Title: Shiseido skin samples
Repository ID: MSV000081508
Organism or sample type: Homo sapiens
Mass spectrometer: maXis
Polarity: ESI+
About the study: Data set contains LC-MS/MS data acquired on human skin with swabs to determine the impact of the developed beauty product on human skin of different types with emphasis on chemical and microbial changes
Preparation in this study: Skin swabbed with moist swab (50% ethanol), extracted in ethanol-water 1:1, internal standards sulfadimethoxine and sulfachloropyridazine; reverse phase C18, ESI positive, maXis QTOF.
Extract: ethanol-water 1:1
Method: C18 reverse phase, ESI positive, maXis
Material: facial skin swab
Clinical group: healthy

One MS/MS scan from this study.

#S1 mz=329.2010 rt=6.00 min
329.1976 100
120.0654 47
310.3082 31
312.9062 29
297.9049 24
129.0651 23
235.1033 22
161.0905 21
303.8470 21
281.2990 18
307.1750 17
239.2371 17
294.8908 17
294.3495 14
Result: By mass alone: 161.0905 C6H13N2O3+, 120.0654 C4H10NO3+. Formula: undetermined. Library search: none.
